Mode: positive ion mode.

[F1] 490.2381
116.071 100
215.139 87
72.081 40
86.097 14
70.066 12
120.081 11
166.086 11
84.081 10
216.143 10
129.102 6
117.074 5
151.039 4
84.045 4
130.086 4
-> Best ion formula, uncertain: C21H36N3O10+. Class: Carboxylic acids and derivatives. Estimated probability 0.71. RT 34 s.
Peak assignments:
- 70.066 = C4H8N+
- 72.081 = C4H10N+
- 84.081 = C5H10N+
- 86.097 = C5H12N+
- 116.071 = C5H10NO2+
- 120.081 = C8H10N+
- 129.102 = C6H13N2O+
- 151.039 = C8H7O3+
- 166.086 = C9H12NO2+
- 215.139 = C10H19N2O3+

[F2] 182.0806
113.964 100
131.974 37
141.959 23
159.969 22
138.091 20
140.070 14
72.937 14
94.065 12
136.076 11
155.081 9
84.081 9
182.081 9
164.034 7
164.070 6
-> The ion is C9H12NO3+. This scan alone may not settle the call. Much of the strong signal is not assigned to this ion. RT 45 s.

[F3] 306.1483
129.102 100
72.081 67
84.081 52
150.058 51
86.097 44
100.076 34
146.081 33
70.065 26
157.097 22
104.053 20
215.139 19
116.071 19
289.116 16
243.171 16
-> Low-mass fragments fit 146.081 C6H12NO3+, 116.071 C5H10NO2+, 86.097 C5H12N+, 84.081 C5H10N+, 72.081 C4H10N+, 70.065 C4H8N+. Possible markers: 86.097 (leucine or isoleucine immonium), 84.081 (lysine or pipecolate immonium), 70.065 (proline immonium). Candidate ion formulas, none certain: C12H24N3O4S+ 0.24. RT 63 s.

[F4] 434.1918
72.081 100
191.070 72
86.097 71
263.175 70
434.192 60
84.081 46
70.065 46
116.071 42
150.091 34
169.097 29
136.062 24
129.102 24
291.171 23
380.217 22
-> Low-mass fragments fit 116.071 C5H10NO2+, 86.097 C5H12N+, 84.081 C5H10N+, 72.081 C4H10N+, 70.065 C4H8N+. Possible markers: 86.097 (leucine or isoleucine immonium), 84.081 (lysine or pipecolate immonium), 70.065 (proline immonium). Candidate ion formulas, none certain: C21H28N3O7+ 0.33. RT 68 s.

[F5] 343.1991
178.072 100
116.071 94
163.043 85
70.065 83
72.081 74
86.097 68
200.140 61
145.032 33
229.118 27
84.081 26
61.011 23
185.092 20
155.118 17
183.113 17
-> Ion C15H27N4O5+, likely [M+H]+ of C15H26N4O5; structure open. Class: Carboxylic acids and derivatives. This scan alone may not settle the call. Estimated probability 0.88. RT 81 s.
Peak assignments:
- 70.065 = C4H8N+
- 72.081 = C4H10N+
- 84.081 = C5H10N+
- 86.097 = C5H12N+
- 116.071 = C5H10NO2+
- 155.118 = C8H15N2O+
- 183.113 = C9H15N2O2+
- 185.092 = C8H13N2O3+
- 200.140 = C9H18N3O2+
- 229.118 = C10H17N2O4+
Possible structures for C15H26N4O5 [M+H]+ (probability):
- Asn-Ile-Pro, CCC(C)C(NC(=O)C(N)CC(N)=O)C(=O)N1CCCC1C(=O)O 0.10
- Asn-Leu-Pro, CC(C)CC(NC(=O)C(N)CC(N)=O)C(=O)N1CCCC1C(=O)O 0.05
- none of these 0.85

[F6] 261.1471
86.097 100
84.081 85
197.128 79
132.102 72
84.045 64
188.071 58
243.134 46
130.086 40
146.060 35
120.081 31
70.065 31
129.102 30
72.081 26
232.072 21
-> Low-mass fragments fit 86.097 C5H12N+, 84.081 C5H10N+, 84.045 C4H6NO+, 72.081 C4H10N+, 70.065 C4H8N+. Possible markers: 86.097 (leucine or isoleucine immonium), 84.081 (lysine or pipecolate immonium), 84.045 (glutamate or glutamine fragment). RT 82 s.

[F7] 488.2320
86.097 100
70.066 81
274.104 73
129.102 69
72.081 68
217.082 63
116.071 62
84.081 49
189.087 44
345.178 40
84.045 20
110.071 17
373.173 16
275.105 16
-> Low-mass fragments fit 116.071 C5H10NO2+, 86.097 C5H12N+, 84.081 C5H10N+, 84.045 C4H6NO+, 72.081 C4H10N+, 70.066 C4H8N+. Possible markers: 86.097 (leucine or isoleucine immonium), 84.081 (lysine or pipecolate immonium), 84.045 (glutamate or glutamine fragment). RT 83 s.

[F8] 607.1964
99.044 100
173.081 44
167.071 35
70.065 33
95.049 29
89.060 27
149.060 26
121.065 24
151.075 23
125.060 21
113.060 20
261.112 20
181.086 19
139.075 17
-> Low-mass fragments fit 125.060 C7H9O2+, 89.060 C4H9O2+, 70.065 C4H8N+. Possible markers: 89.060 (polyethylene glycol unit), 70.065 (proline immonium). Candidate ion formulas, none certain: C24H35N2O16+ 0.15. RT 91 s.

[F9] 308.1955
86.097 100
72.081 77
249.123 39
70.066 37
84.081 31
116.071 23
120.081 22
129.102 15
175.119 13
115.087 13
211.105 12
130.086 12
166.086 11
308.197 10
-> Best ion formula, uncertain: C16H26N3O3+. Estimated probability 0.75. RT 93 s.
Peak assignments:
- 70.066 = C4H8N+
- 72.081 = C4H10N+
- 84.081 = C5H10N+
- 86.097 = C5H12N+
- 115.087 = C5H11N2O+
- 116.071 = C5H10NO2+
- 120.081 = C8H10N+
- 129.102 = C6H13N2O+
- 130.086 = C6H12NO2+
- 166.086 = C9H12NO2+
- 249.123 = C13H17N2O3+
- 308.197 = C16H26N3O3+ precursor

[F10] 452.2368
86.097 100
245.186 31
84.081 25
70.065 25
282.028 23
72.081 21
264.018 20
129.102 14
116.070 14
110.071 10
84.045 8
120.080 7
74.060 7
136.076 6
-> Low-mass fragments fit 120.080 C8H10N+, 116.070 C5H10NO2+, 86.097 C5H12N+, 84.081 C5H10N+, 84.045 C4H6NO+, 74.060 C3H8NO+, 72.081 C4H10N+, 70.065 C4H8N+. Possible markers: 86.097 (leucine or isoleucine immonium), 84.081 (lysine or pipecolate immonium), 70.065 (proline immonium). RT 94 s.

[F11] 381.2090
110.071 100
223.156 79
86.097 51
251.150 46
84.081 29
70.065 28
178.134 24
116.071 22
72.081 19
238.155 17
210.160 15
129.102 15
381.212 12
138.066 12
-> Best ion formula, uncertain: C16H30N4NaO5+. This ion alone may not settle the call. Estimated probability 0.68. RT 95 s.
Peak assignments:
- 70.065 = C4H8N+
- 72.081 = C4H10N+
- 84.081 = C5H10N+
- 86.097 = C5H12N+
- 110.071 = C5H8N3+
- 116.071 = C5H10NO2+
- 129.102 = C6H13N2O+
- 138.066 = C6H8N3O+
- 178.134 = C10H16N3+
- 210.160 = C11H20N3O+
- 223.156 = C11H19N4O+
- 238.155 = C12H20N3O2+
- 381.212 = C16H30N4NaO5+ precursor

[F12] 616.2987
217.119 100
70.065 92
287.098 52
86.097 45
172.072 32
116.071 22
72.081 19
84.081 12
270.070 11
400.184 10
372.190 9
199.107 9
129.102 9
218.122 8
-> Low-mass fragments fit 116.071 C5H10NO2+, 86.097 C5H12N+, 84.081 C5H10N+, 72.081 C4H10N+, 70.065 C4H8N+. Possible markers: 86.097 (leucine or isoleucine immonium), 70.065 (proline immonium). RT 103 s.

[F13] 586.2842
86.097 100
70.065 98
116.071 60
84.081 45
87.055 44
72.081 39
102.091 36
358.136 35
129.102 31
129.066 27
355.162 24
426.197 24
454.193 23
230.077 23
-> Low-mass fragments fit 116.071 C5H10NO2+, 87.055 C3H7N2O+, 86.097 C5H12N+, 84.081 C5H10N+, 72.081 C4H10N+, 70.065 C4H8N+. Possible markers: 86.097 (leucine or isoleucine immonium), 84.081 (lysine or pipecolate immonium), 70.065 (proline immonium). RT 109 s.

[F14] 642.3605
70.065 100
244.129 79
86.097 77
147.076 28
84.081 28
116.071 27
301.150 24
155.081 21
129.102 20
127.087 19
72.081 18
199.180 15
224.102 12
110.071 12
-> Low-mass fragments fit 147.076 C5H11N2O3+, 116.071 C5H10NO2+, 86.097 C5H12N+, 84.081 C5H10N+, 72.081 C4H10N+, 70.065 C4H8N+. Possible markers: 86.097 (leucine or isoleucine immonium), 84.081 (lysine or pipecolate immonium), 70.065 (proline immonium). RT 110 s.

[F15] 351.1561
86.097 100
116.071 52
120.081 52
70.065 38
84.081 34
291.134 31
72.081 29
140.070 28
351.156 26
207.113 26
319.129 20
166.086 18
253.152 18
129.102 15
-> Ion C17H23N2O6+, likely [M+H]+ of C17H22N2O6; structure open. Class: Carboxylic acids and derivatives. Estimated probability 0.82. RT 115 s.
Peak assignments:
- 70.065 = C4H8N+
- 72.081 = C4H10N+
- 84.081 = C5H10N+
- 86.097 = C5H12N+
- 116.071 = C5H10NO2+
- 120.081 = C8H10N+
- 129.102 = C6H13N2O+
- 140.070 = C7H10NO2+
- 166.086 = C9H12NO2+
- 207.113 = C11H15N2O2+
- 291.134 = C15H19N2O4+
- 319.129 = C16H19N2O5+
- 351.156 = C17H23N2O6+ precursor

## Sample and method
Organism: Mus musculus
Instrument: Q Exactive
Study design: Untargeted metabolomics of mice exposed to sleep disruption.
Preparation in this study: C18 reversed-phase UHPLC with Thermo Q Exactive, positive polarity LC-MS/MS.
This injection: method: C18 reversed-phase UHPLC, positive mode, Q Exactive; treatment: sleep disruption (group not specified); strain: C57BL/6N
Data set: ONR MouseStudy
